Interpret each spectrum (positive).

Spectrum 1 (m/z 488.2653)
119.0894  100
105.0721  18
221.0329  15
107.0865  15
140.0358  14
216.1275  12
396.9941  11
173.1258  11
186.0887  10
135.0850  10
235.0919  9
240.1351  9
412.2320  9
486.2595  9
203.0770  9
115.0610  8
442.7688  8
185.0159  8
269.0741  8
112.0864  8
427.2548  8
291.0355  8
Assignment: By mass alone: 112.0864 C5H10N3+, 107.0865 C8H11+. Eluted at 6.1 min.

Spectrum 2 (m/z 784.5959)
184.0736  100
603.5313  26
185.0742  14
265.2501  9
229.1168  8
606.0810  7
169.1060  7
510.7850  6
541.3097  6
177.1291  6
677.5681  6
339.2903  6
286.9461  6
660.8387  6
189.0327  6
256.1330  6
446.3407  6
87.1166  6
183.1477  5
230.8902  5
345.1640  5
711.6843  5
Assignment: Tentatively the lipid SM 38:5;O3 (C43H79N2O7P, [M+NH4]+). Eluted at 13.5 min.
Fragment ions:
  446.3407 C24H49NO4P+
  256.1330 C16H18NO2+
  229.1168 C10H17N2O4+
  184.0736 C5H15NO4P+
  87.1166 C6H15+

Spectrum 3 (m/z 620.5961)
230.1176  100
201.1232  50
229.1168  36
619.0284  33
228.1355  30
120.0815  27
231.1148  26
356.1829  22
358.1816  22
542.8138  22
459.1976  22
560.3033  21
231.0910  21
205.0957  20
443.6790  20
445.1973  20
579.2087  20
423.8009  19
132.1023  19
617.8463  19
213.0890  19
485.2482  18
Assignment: By mass alone: 132.1023 C6H14NO2+, 120.0815 C8H10N+. Commonly read as 120.0815 (phenylalanine immonium), though other structures fit. Eluted at 4.0 min.

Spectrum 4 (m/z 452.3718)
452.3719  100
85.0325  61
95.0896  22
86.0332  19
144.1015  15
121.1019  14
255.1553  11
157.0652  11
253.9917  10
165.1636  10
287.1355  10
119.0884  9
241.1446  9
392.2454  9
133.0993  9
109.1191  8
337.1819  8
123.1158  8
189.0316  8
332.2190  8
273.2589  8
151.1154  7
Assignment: Ion formula probably C27H50NO4+. Eluted at 7.9 min.

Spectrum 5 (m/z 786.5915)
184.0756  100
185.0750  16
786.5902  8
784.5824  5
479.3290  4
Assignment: Tentatively the lipid PC 36:3 (C44H82NO8P, [M+H]+). The selected precursor is its M+2 isotope peak. Eluted at 11.7 min.

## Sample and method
Sample origin: Homo sapiens
Acquired on: maXis
Study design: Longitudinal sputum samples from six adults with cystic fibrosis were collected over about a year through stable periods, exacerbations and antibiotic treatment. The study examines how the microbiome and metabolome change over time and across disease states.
Run details: extract: ethyl acetate and methanol; method: Bruker maXis Impact II, C18 reversed-phase LC-MS/MS; material: sputum; clinical group: cystic fibrosis
Title: Longitudinal CF Sputum Samples
Keywords: Cystic Fibrosis
Accession: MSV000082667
